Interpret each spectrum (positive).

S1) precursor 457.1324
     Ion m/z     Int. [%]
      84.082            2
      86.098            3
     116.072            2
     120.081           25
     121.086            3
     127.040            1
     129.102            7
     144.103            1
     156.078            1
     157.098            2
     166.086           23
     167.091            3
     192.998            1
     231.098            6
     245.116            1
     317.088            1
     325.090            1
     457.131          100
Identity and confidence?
Low-mass fragments fit 129.102 C6H13N2O+, 120.081 C8H10N+. RT = 36 s

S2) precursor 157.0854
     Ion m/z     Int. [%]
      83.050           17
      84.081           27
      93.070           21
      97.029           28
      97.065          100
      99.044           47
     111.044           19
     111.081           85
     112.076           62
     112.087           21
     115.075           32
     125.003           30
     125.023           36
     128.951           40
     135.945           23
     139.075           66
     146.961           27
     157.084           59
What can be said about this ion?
Losses from the precursor: H2O to 139.075, C2H2O to 115.075, CH2O2 to 111.081, C2H4O2 to 97.065. Low-mass fragments fit 115.075 C6H11O2+, 112.076 C6H10NO+, 111.081 C7H11O+, 111.044 C6H7O2+, 99.044 C5H7O2+, 97.065 C6H9O+, 97.029 C5H5O2+, 93.070 C7H9+, 84.081 C5H10N+, 83.050 C5H7O+. RT = 36 s

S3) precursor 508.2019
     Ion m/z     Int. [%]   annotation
     120.081          100    C8H10N+
     121.086           10
     131.051            3
     149.062            4
     166.086           98  C9H12NO2+
     167.089           11
Identity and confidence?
Tentative composition C21H34NO13+. Another ion of the same compound would help confirm this. RT = 36 s

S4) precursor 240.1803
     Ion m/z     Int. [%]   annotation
      89.060           45    C4H9O2+
     107.071            5 C4H11O3+ (*OCCOCCO)
     133.086           29
     151.096            5 C6H15O4+ (*OCCOCCOCCO)
     177.112            6   C8H17O4+
     195.122          100   C8H19O5+
     196.125           11
Which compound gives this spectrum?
Likely 3,6,9,12-Tetraoxatetradecan-1-ol, CCOCCOCCOCCOCCO (C10H22O5, [M+NH4]+). RT = 37 s.
Ranked candidates for C10H22O5 [M+NH4]+: 3,6,9,12-Tetraoxatetradecan-1-ol, CCOCCOCCOCCOCCO (0.73) | not listed (0.27)

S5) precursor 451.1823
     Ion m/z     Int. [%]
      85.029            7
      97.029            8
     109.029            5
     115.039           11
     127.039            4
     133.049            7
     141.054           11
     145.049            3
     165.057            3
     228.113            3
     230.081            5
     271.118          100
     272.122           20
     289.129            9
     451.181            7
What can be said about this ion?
Losses from the precursor: C6H12O6 to 271.118. Low-mass fragments fit 141.054 C7H9O3+, 115.039 C5H7O3+, 97.029 C5H5O2+, 85.029 C4H5O2+. Candidate ion formulas, none certain: C20H27N4O8+, score 0.47. RT = 37 s

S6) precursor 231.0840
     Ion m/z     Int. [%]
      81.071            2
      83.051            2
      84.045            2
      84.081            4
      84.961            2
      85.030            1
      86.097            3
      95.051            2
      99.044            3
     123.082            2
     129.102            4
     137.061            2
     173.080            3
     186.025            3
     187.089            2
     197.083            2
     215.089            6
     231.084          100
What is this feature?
Low-mass fragments fit 84.081 C5H10N+, 84.045 C4H6NO+. RT = 37 s

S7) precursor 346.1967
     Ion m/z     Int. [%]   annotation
      86.097          100    C5H12N+
      87.101            7
     129.104            4
     136.062           12
     173.128           10 C8H17N2O2+
     185.165           74 C10H21N2O+
     186.168            8
     201.123            8 C9H17N2O3+
     213.160           29 C11H21N2O2+
     214.163            4
     233.113            7 C9H17N2O5+
     247.130            4
     303.109            4
     346.196            3 C15H28N3O6+ precursor
Identity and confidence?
Likely formula C15H27N3O6 ([M+H]+, ion C15H28N3O6+). RT = 38 s.
Ranked candidates for C15H27N3O6 [M+H]+: Leu-Val-Asp, CC(C)CC(N)C(=O)NC(C(=O)NC(CC(=O)O)C(=O)O)C(C)C (0.30) | Ile-Val-Asp, CCC(C)C(N)C(=O)NC(C(=O)NC(CC(=O)O)C(=O)O)C(C)C (0.10) | not listed (0.60)

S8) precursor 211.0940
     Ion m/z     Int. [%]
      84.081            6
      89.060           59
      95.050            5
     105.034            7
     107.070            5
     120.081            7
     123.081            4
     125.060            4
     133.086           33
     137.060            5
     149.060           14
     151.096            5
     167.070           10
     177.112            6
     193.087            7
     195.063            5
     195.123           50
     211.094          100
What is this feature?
Low-mass fragments fit 133.086 C6H13O3+, 120.081 C8H10N+, 107.070 C4H11O3+, 89.060 C4H9O2+. RT = 38 s

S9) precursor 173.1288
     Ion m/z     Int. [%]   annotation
      90.904            4
      97.065            6     C6H9O+
      99.044            6    C5H7O2+
      99.081            8    C6H11O+
      99.092           32   C5H11N2+
     100.076          100   C5H10NO+
     101.079            5
     115.076            4   C6H11O2+
     116.071           13  C5H10NO2+
     117.102           29  C5H13N2O+
     127.076            6   C7H11O2+
     130.097            5
     131.930            4
     149.940           11
     151.937            5
     155.106            3
     158.092            5
     173.128            4 C8H17N2O2+ precursor
What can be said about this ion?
Likely formula C8H16N2O2 ([M+H]+, ion C8H17N2O2+). RT = 39 s

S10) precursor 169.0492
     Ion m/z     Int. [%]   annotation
      81.070           43      C6H9+
      83.050           52     C5H7O+
      94.066           39
      95.050           94     C6H7O+
     109.029           33    C6H5O2+
     109.065           63
     111.044           46    C6H7O2+
     111.081           33
     123.080           38
     124.076          100
     125.060           54    C7H9O2+
     139.039           31    C7H7O3+
     141.055           57    C7H9O3+
     142.088           37
     150.066           31
     151.039           54    C8H7O3+
     153.091           43
     169.049           79 C8H9O4+ precursor
Best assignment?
Likely formula C8H8O4 ([M+H]+, ion C8H9O4+). RT = 40 s

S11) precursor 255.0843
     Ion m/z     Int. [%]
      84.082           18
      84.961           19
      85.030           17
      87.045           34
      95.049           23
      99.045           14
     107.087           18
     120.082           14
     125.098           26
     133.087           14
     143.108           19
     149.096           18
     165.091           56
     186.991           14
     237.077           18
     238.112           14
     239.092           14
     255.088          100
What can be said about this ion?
Low-mass fragments fit 149.096 C10H13O+, 95.049 C6H7O+, 87.045 C4H7O2+. RT = 41 s

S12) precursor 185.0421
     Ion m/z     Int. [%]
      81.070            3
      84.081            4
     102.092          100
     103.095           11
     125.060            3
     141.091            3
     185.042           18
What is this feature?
Ion formula C6H10NaO5+; adduct and structure open. Another ion of the same compound would help confirm this. Much of the strong signal is not assigned to this ion. RT = 41 s

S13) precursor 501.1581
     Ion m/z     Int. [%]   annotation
     116.071            1
     169.048            1
     185.044            1
     206.056            4 C9H11NaO4+•
     207.065            3  C11H11O4+
     229.072            1  C10H13O6+
     317.084           19 C11H18NaO9+
     318.087            4
     341.088            1  C15H17O9+
     369.115            3
     501.157          100 C20H30NaO13+ precursor
Which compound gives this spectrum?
[M+Na]+ of C20H30O13; a weak lead is COc1cc(OC)c(OC2OC(COC3OCC(O)(CO)C3O)C(O)C(O)C2O)c(OC)c1 or something close to it. Class: Organooxygen compounds. RT = 41 s

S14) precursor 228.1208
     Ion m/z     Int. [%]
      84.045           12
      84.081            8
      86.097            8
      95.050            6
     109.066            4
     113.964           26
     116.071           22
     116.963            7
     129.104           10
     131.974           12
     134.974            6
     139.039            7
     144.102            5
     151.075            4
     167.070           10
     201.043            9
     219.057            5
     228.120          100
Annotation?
Tentative composition C9H19NNaO4+. Another ion of the same compound would help confirm this. RT = 41 s

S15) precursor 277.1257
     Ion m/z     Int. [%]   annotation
      86.061            4
      86.097            8
      87.044            5    C4H7O2+
      95.050            3
     116.071            8
     117.066            3
     123.044            4
     132.102            4
     136.076            7
     149.023            6
     215.139            3
     236.150            3
     259.115          100 C10H20NaO6+
     260.119           13
     277.125           85 C10H22NaO7+ precursor
What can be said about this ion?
Likely formula C10H22O7 ([M+Na]+, ion C10H22NaO7+). RT = 41 s

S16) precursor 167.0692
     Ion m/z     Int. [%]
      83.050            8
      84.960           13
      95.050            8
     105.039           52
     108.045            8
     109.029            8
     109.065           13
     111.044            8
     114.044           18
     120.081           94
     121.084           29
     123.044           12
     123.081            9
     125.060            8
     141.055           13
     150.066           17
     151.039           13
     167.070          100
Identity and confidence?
Low-mass fragments fit 141.055 C7H9O3+, 125.060 C7H9O2+, 123.081 C8H11O+, 123.044 C7H7O2+, 111.044 C6H7O2+, 109.065 C7H9O+, 109.029 C6H5O2+, 108.045 C6H6NO+, 95.050 C6H7O+, 83.050 C5H7O+. RT = 42 s

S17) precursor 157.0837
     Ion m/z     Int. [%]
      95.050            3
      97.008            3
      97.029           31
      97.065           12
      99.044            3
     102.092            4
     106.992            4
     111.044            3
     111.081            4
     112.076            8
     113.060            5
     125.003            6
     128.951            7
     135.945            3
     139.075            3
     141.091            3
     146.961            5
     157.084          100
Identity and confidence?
Tentative composition C6H14NaO3+. The call may need more than this one scan. RT = 42 s

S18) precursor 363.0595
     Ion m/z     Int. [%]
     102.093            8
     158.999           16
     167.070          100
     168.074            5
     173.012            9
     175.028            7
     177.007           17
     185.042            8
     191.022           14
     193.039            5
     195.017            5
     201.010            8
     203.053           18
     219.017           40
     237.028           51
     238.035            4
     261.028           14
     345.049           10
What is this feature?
Reads as calcium adduct ion (CaC9H22NO9Cl+). RT = 43 s

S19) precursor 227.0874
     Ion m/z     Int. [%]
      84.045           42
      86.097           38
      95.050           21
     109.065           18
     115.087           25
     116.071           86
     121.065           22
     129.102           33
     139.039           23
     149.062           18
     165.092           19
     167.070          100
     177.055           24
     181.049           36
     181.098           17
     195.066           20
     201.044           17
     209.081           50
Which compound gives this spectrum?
Low-mass fragments fit 165.092 C10H13O2+, 84.045 C4H6NO+. RT = 43 s

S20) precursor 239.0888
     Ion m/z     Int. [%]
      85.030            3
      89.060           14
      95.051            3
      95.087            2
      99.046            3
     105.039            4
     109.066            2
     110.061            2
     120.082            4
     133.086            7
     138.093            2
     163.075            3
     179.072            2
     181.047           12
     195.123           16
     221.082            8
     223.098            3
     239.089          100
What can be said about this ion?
Low-mass fragments fit 133.086 C6H13O3+, 89.060 C4H9O2+. RT = 43 s

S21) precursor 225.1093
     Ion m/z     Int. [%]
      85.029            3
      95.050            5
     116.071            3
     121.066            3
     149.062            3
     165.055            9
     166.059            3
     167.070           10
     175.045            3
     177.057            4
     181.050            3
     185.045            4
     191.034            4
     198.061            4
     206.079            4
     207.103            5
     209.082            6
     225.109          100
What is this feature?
Low-mass fragments fit 116.071 C5H10NO2+, 85.029 C4H5O2+. RT = 45 s

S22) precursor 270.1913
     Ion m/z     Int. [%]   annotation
      85.029           12    C4H5O2+
      87.045           66    C4H7O2+
      97.030            9
     154.023           12
     167.072            9
     168.020            8
     175.096          100   C8H15O4+
     176.102            9
     182.034           16
     191.039           23
     193.110            9
     200.044           11
     219.021            8
     229.018            9
     231.033           14
     239.093           17
     247.027           12
     253.109            8
What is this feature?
Likely formula C11H24O6 ([M+NH4]+, ion C11H28NO6+). A better scan would help confirm this. RT = 45 s

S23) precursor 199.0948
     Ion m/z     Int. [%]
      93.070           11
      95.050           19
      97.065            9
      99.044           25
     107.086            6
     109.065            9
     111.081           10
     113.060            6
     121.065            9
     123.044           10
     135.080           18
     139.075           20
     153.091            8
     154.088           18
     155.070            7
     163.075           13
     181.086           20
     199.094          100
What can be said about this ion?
Losses from the precursor: H2O to 181.086, 2 H2O to 163.075, CH2O2 to 153.091. Low-mass fragments fit 155.070 C8H11O3+, 135.080 C9H11O+, 123.044 C7H7O2+, 121.065 C8H9O+, 113.060 C6H9O2+, 111.081 C7H11O+, 109.065 C7H9O+. RT = 46 s

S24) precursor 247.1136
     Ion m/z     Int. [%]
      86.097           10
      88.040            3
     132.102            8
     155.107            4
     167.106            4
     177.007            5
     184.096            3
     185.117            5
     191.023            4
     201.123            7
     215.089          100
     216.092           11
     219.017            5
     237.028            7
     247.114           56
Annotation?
Losses from the precursor: CH4O to 215.089. RT = 47 s

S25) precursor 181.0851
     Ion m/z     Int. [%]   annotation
      85.029           19    C4H5O2+
      93.070           19      C7H9+
      95.050           51     C6H7O+
      99.044           49    C5H7O2+
     109.065           19     C7H9O+
     113.964          100
     121.065           26     C8H9O+
     123.044           52    C7H7O2+
     123.081           19    C8H11O+
     131.974           48
     135.080           50    C9H11O+
     137.060           24    C8H9O2+
     139.075           25   C8H11O2+
     141.959           22
     159.971           27
     163.078           38
     163.123           35
     181.087           63 C10H13O3+ precursor
Best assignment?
Tentative composition C10H13O3+. RT = 47 s

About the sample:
Listed for the study as a whole: Homo sapiens, environmental samples
Instrument: Orbitrap (Q-Exactive)
Study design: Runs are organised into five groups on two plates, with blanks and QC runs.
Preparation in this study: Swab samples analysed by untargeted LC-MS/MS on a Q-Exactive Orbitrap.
Sample metadata: material: swab
